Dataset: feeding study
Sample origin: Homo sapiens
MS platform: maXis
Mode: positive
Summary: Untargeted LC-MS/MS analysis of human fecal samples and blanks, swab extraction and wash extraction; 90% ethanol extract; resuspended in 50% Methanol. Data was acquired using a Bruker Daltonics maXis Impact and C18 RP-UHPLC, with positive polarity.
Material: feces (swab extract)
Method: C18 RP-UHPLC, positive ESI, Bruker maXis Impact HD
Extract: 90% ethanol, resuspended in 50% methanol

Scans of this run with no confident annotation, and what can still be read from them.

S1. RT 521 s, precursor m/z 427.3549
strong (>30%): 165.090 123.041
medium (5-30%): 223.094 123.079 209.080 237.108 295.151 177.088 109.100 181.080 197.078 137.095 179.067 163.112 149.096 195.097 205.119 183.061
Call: Main product ions: 165.090 C10H13O2+, 163.112 C11H15O+, 149.096 C10H13O+, 137.095 C9H13O+, 109.100 C8H13+. Tentative composition C29H47O2+. Much of the strong signal is not assigned to this ion.

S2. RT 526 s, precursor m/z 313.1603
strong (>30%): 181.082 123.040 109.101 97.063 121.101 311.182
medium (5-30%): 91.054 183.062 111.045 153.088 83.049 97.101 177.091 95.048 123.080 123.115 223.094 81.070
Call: Low-mass fragments fit 121.101 C9H13+, 97.101 C7H13+, 81.070 C6H9+. Formula candidates: C14H26NaO6+ (95% of fragment height). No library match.

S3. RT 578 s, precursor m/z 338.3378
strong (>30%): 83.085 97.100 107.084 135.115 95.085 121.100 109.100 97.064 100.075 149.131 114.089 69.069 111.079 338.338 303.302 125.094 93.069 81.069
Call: Precursor loses H2O + NH3 to 303.302. Likely formula C22H43NO ([M+H]+, ion C22H44NO+). Class: Fatty Acyls. A better scan would help confirm this.

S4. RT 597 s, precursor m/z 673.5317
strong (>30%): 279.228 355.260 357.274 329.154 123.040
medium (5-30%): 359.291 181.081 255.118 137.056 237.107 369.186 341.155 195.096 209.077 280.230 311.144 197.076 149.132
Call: Tentative composition C42H73O6+. A better scan would help confirm this.

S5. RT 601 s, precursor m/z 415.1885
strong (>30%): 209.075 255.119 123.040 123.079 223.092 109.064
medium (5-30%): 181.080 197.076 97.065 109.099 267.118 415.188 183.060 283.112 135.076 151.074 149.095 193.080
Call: Formula candidates: C19H31N2O6S+ (100% of fragment height). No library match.

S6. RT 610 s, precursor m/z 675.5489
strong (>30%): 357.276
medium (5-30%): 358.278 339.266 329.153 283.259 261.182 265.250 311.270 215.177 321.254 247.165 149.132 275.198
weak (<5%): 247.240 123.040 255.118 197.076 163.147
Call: Likely formula C42H74O6 ([M+H]+, ion C42H75O6+). A better scan would help confirm this.
Chance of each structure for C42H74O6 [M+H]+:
  CCCCCCC(O)CCCCCCCCCCC(=O)OC1CCC2(C)C(CCC3C2CC(O)C2(C)C(C(C)CCC(=O)O)CCC32)C1 (in silico) (0.07)
  CCCCCCC(O)CCCCCCCCCCC(=O)OC1CCC2(C)C(C1)CC(O)C1C2CCC2(C)C(C(C)CCC(=O)O)CCC12 (in silico) (0.05)
  none of these (0.88)

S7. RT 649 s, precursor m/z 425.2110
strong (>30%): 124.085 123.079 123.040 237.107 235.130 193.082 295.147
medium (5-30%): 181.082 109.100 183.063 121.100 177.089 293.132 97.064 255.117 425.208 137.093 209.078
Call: No confident formula. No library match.

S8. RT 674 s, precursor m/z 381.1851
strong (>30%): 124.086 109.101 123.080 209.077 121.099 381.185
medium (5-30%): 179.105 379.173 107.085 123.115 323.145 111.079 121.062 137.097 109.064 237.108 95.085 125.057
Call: Formula candidates: C18H30NaO7+ (100% of fragment height). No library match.

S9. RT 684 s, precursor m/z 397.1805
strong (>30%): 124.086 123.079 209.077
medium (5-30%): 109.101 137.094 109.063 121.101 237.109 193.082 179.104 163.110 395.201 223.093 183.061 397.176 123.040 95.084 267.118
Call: Low-mass fragments fit 109.101 C8H13+. No confident formula. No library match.

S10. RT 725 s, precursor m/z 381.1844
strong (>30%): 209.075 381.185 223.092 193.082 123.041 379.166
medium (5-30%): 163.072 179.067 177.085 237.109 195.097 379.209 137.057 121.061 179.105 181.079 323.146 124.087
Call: Likely formula C18H30O7 ([M+Na]+, ion C18H30NaO7+). A better scan would help confirm this.

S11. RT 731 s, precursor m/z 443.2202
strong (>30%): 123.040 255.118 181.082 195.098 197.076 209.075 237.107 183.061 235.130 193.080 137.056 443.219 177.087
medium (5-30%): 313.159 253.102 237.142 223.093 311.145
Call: Tentative composition C20H36NaO9+. A better scan would help confirm this.

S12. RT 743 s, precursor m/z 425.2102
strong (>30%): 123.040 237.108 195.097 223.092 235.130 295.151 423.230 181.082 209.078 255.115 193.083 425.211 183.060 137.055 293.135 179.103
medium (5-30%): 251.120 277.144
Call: Likely formula C20H34O8 ([M+Na]+, ion C20H34NaO8+). A better scan would help confirm this.

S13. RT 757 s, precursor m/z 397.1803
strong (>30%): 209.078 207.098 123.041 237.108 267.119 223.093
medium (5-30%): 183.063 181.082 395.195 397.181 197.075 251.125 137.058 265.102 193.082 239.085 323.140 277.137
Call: Precursor loses C6H10O4 to 251.125. Likely formula C18H30O8 ([M+Na]+, ion C18H30NaO8+). A better scan would help confirm this.

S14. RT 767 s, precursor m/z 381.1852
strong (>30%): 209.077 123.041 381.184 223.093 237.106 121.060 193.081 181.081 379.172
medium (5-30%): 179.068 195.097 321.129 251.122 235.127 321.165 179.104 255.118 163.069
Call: Precursor loses C2H4O2 to 321.165, C6H10O4 to 235.127. Likely formula C18H30O7 ([M+Na]+, ion C18H30NaO7+). A better scan would help confirm this.

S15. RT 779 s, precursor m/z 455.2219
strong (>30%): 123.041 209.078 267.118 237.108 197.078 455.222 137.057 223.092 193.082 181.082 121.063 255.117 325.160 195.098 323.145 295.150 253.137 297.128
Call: Fragments: 267.118 C12H20NaO5+, 237.108 C11H18NaO4+, 223.092 C10H16NaO4+, 137.057 C6H10NaO2+. Likely formula C21H36O9 ([M+Na]+, ion C21H36NaO9+).

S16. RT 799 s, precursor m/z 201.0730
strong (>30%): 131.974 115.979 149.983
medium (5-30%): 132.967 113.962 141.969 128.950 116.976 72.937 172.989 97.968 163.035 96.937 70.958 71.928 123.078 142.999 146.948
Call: Reads as inorganic or metal-containing ion.
